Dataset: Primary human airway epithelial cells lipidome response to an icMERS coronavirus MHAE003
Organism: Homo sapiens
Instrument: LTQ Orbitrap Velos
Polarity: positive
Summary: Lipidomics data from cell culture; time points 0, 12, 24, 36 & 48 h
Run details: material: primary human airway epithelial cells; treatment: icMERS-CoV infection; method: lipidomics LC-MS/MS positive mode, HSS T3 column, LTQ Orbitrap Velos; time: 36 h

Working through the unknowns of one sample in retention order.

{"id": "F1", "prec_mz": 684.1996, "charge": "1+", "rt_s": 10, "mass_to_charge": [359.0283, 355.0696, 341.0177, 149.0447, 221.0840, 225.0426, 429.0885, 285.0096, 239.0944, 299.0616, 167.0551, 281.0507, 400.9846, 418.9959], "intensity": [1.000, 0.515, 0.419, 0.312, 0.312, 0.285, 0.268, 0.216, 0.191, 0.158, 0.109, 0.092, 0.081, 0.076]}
Reads as siloxane background ion.

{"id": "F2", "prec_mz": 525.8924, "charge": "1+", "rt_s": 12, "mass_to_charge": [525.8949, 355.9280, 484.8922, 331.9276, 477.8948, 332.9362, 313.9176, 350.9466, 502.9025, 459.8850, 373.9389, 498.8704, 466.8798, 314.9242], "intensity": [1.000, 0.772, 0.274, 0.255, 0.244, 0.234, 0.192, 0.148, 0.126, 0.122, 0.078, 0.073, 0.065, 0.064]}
Reads as inorganic or metal-containing ion.

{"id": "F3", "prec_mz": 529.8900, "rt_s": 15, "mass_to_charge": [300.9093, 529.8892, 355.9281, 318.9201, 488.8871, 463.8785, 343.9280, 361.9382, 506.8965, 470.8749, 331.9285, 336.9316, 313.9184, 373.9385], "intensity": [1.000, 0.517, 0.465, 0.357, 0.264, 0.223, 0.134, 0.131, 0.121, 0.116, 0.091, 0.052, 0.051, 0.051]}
Reads as inorganic or metal-containing ion.

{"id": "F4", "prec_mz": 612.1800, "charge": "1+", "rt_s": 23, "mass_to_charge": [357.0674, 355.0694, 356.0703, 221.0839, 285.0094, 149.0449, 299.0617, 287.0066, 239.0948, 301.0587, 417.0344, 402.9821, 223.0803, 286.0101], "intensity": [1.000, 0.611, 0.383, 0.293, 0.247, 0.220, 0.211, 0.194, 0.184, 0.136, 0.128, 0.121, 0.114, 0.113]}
Reads as siloxane background ion. This scan alone may not settle the call.

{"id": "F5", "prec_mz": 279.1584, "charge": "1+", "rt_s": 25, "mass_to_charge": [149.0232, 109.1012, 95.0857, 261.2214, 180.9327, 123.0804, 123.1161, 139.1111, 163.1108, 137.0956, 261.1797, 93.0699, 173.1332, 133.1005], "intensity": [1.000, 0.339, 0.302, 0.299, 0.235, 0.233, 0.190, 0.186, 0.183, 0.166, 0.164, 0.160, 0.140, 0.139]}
Ion C16H23O4+, likely [M+H]+ of C16H22O4; structure open.
Chance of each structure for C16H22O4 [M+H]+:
Dibutyl phthalate, CCCCOC(=O)c1ccccc1C(=O)OCCCC: 0.17
bis(prop-1-ynyl) decanedioate, CC#COC(=O)CCCCCCCCC(=O)OC#CC: 0.04
other: 0.79
Fragment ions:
93.0699: C7H9+
95.0857: C7H11+
109.1012: C8H13+
123.0804: C8H11O+
123.1161: C9H15+
133.1005: C10H13+
137.0956: C9H13O+
139.1111: C9H15O+
149.0232: C8H5O3+
163.1108: C11H15O+
173.1332: C13H17+

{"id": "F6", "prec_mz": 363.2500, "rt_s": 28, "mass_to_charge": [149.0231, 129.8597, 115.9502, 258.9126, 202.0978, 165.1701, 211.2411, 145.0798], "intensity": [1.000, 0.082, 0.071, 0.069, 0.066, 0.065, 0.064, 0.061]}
Tentative composition C20H36NaO4+.

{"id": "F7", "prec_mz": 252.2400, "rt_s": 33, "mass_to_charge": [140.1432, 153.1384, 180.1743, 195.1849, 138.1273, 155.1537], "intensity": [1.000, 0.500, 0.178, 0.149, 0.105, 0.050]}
Unknown.

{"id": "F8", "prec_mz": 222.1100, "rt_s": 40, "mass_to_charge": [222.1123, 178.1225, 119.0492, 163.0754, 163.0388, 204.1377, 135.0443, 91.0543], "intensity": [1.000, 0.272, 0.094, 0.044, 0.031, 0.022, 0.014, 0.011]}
Ion C12H16NO3+, likely [M+H]+ of C12H15NO3; structure open.
Fragment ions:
91.0543: C7H7+
119.0492: C8H7O+
135.0443: C8H7O2+ loss of C4H9NO
163.0388: C9H7O3+ loss of C3H9N
163.0754: C10H11O2+ loss of C2H5NO
178.1225: C11H16NO+ loss of CO2
222.1123: C12H16NO3+ precursor

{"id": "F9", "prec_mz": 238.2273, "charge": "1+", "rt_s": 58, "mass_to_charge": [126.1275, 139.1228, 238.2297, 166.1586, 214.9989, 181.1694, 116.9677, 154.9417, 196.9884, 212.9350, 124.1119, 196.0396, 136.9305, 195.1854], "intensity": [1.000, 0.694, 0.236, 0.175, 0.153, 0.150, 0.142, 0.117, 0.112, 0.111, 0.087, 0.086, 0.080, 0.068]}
Low-mass fragments fit 166.1586 C11H20N+, 139.1228 C8H15N2+, 126.1275 C8H16N+, 124.1119 C8H14N+. Candidate ion formulas, none certain: C14H28N3+ (score 0.23, explains 51%).

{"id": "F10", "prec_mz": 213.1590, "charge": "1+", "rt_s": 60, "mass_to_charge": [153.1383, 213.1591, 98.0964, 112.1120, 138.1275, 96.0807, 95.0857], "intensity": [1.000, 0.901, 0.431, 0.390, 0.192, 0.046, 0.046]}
Ion C11H21N2O2+, likely [M+H]+ of C11H20N2O2; structure open.
Fragment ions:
95.0857: C7H11+
96.0807: C6H10N+
98.0964: C6H12N+
112.1120: C7H14N+
138.1275: C9H16N+ loss of C2H5NO2
153.1383: C9H17N2+ loss of C2H4O2
213.1591: C11H21N2O2+ precursor

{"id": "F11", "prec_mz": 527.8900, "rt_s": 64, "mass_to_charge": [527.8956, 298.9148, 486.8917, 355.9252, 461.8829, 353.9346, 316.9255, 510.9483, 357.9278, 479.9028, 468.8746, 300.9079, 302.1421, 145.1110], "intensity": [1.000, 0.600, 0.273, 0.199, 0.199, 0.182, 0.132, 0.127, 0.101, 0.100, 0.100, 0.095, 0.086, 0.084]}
Reads as inorganic or metal-containing ion.

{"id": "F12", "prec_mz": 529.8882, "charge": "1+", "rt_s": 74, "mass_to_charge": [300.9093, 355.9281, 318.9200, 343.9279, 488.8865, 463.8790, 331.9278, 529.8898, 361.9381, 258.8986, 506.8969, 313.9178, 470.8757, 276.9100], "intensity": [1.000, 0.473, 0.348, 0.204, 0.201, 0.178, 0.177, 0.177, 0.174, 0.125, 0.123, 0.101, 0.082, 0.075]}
Reads as inorganic or metal-containing ion.

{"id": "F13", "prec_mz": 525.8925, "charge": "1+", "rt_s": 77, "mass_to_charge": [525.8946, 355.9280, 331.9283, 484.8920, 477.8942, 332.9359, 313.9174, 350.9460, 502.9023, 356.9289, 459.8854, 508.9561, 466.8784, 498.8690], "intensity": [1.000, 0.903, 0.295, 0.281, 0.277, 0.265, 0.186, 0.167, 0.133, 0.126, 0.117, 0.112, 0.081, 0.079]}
Reads as inorganic or metal-containing ion.

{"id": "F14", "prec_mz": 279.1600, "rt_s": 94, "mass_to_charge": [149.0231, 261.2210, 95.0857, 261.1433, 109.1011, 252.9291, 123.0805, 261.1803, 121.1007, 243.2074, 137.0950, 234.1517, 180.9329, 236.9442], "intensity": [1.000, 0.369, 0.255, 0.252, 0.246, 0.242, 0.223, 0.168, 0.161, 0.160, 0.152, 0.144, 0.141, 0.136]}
Ion C16H23O4+, likely [M+H]+ of C16H22O4; structure open. This scan alone may not settle the call.
Fragment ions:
95.0857: C7H11+
109.1011: C8H13+
121.1007: C9H13+
123.0805: C8H11O+
137.0950: C9H13O+
149.0231: C8H5O3+

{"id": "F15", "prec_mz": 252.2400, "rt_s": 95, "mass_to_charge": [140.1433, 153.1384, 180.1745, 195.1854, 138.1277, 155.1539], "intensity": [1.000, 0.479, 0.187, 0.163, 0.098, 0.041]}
Ion C15H30N3+, likely [M+H]+ of C15H29N3; structure open.
Fragment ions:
138.1277: C9H16N+
140.1433: C9H18N+
153.1384: C9H17N2+ loss of C6H13N
155.1539: C9H19N2+ loss of C6H11N
180.1745: C12H22N+ loss of C3H8N2
195.1854: C12H23N2+ loss of C3H7N

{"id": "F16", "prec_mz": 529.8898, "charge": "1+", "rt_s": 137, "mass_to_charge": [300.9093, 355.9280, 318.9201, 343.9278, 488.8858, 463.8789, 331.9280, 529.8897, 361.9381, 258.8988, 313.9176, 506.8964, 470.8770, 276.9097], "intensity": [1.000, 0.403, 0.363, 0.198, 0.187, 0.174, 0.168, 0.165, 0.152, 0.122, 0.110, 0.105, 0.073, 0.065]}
Reads as inorganic or metal-containing ion.

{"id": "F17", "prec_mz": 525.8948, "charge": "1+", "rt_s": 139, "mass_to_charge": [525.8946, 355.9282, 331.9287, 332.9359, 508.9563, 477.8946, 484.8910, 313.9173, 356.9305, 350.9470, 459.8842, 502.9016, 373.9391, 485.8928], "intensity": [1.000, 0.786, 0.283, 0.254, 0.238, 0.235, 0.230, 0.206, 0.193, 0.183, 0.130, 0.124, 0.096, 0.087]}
Reads as inorganic or metal-containing ion.

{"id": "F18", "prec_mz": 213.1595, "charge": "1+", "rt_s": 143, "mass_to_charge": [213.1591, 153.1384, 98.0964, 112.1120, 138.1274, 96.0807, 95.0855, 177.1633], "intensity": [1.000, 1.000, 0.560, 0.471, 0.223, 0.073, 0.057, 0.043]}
Ion C11H21N2O2+, likely [M+H]+ of C11H20N2O2; structure open.
Fragment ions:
95.0855: C7H11+
96.0807: C6H10N+
98.0964: C6H12N+
112.1120: C7H14N+
138.1274: C9H16N+ loss of C2H5NO2
153.1384: C9H17N2+ loss of C2H4O2
213.1591: C11H21N2O2+ precursor

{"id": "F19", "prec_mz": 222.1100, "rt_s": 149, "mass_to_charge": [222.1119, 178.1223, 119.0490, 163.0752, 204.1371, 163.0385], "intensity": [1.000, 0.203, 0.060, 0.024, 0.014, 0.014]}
Ion C12H16NO3+, likely [M+H]+ of C12H15NO3; structure open.
Fragment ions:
119.0490: C8H7O+
163.0385: C9H7O3+ loss of C3H9N
163.0752: C10H11O2+ loss of C2H5NO
178.1223: C11H16NO+ loss of CO2
222.1119: C12H16NO3+ precursor

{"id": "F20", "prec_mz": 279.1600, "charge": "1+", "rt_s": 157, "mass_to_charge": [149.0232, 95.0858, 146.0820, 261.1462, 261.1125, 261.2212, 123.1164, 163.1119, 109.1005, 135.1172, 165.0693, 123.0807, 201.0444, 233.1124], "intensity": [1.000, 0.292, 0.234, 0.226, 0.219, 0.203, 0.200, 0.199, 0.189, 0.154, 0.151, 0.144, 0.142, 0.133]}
Ion formula C16H23O4+; adduct and structure open. This scan alone may not settle the call.
Fragment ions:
95.0858: C7H11+
109.1005: C8H13+
123.0807: C8H11O+
123.1164: C9H15+
135.1172: C10H15+
149.0232: C8H5O3+
163.1119: C11H15O+
165.0693: C13H9+

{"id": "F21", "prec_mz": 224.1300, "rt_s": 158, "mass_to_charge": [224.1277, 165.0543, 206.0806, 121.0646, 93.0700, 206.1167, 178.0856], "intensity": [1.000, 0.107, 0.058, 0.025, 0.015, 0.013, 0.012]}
Tentative composition C12H18NO3+.
Fragment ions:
93.0700: C7H9+
121.0646: C8H9O+
165.0543: C9H9O3+ loss of C3H9N
178.0856: C10H12NO2+ loss of C2H6O
206.1167: C12H16NO2+ loss of H2O
224.1277: C12H18NO3+ precursor

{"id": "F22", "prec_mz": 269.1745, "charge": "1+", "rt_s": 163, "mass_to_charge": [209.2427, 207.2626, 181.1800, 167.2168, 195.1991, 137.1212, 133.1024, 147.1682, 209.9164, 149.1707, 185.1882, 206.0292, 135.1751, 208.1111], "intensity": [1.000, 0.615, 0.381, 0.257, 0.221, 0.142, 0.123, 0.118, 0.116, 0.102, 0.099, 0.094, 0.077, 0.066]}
Ion formula C15H25O4+; adduct and structure open. This scan alone may not settle the call. Some main peaks are unassigned, so the spectrum may be mixed.

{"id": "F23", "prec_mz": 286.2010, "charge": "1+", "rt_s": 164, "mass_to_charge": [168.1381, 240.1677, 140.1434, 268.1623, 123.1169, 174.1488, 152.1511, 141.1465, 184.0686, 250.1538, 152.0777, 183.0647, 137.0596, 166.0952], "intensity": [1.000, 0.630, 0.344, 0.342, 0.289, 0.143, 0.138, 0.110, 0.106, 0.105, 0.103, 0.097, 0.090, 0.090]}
Tentative composition C15H28NO4+. This scan alone may not settle the call.
Fragment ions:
123.1169: C9H15+
137.0596: C8H9O2+
140.1434: C9H18N+
168.1381: C10H18NO+
174.1488: C9H20NO2+

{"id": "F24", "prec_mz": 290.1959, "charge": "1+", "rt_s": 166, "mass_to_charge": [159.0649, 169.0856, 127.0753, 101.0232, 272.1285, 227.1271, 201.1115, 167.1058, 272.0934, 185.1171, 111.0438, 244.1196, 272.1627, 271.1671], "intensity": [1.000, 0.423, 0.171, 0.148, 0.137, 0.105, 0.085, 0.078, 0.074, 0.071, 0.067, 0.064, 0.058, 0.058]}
Tentative composition C14H28NO5+. This spectrum alone may not be enough to confirm it.
Fragment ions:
101.0232: C4H5O3+
111.0438: C6H7O2+
127.0753: C7H11O2+
159.0649: C7H11O4+
185.1171: C10H17O3+
201.1115: C10H17O4+ loss of C4H11NO
227.1271: C12H19O4+ loss of C2H9NO

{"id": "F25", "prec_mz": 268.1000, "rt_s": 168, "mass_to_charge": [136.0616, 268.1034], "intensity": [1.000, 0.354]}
Tentative composition C13H18NO3S+. This scan alone may not settle the call. Some main peaks are unassigned, so the spectrum may be mixed.

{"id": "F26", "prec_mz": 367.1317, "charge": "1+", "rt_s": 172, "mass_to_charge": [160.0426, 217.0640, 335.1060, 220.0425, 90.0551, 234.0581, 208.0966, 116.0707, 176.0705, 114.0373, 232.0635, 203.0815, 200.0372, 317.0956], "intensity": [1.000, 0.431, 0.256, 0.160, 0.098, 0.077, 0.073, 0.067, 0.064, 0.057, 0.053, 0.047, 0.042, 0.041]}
[M+H]+ of C17H22N2O5S, probably COC(=O)C(NC(=O)Cc1ccccc1)C1NC(C(=O)O)C(C)(C)S1. Class: Carboxylic acids and derivatives.
Chance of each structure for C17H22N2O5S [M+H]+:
COC(=O)C(NC(=O)Cc1ccccc1)C1NC(C(=O)O)C(C)(C)S1: 0.72
other: 0.28
Fragment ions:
90.0551: C3H8NO2+
114.0373: C5H8NS+
116.0707: C5H10NO2+
160.0426: C6H10NO2S+ (*C1NC(C(=O)O)C(C)(C)S1)
176.0705: C10H10NO2+
200.0372: C8H10NO3S+
203.0815: C11H11N2O2+
208.0966: C11H14NO3+ (*C(NC(=O)Cc1ccccc1)C(=O)OC)
220.0425: C11H10NO2S+
232.0635: C9H14NO4S+ (*C(C(=O)OC)C1NC(C(=O)O)C(C)(C)S1)
234.0581: C12H12NO2S+
317.0956: C16H17N2O3S+ loss of CH6O2
335.1060: C16H19N2O4S+ loss of CH4O

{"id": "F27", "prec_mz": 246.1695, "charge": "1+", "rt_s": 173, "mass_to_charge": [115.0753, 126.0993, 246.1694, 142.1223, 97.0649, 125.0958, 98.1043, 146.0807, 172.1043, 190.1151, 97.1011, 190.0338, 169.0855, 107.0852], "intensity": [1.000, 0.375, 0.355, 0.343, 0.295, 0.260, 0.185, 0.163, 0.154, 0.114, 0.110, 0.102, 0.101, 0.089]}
Tentative composition C12H24NO4+.
Fragment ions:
97.0649: C6H9O+
97.1011: C7H13+
107.0852: C8H11+
115.0753: C6H11O2+
125.0958: C8H13O+
142.1223: C8H16NO+
146.0807: C6H12NO3+
169.0855: C9H13O3+ loss of C3H11NO
246.1694: C12H24NO4+ precursor

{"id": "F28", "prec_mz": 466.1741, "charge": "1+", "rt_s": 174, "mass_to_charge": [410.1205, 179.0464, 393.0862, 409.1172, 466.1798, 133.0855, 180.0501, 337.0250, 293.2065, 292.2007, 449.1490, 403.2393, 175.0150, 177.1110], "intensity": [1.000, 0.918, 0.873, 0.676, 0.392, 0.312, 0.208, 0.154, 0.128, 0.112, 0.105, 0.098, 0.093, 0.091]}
Tentative composition C19H34NO8P2+. This ion alone may not settle the call.
Fragment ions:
133.0855: C6H13O3+
175.0150: C6H8O4P+
177.1110: C8H17O4+
179.0464: C6H12O4P+
337.0250: C11H15O8P2+
393.0862: C15H23O8P2+ loss of C4H11N
409.1172: C16H27O8P2+ loss of C3H7N
449.1490: C19H31O8P2+ loss of NH3
466.1798: C19H34NO8P2+ precursor

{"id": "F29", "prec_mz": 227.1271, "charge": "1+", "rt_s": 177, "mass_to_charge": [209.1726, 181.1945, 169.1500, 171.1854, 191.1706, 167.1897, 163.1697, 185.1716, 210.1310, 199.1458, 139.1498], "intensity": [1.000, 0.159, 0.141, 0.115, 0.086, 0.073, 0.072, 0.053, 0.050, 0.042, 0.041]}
Ion formula C12H19O4+; adduct and structure open. This scan alone may not settle the call. Some main peaks are unassigned, so the spectrum may be mixed.
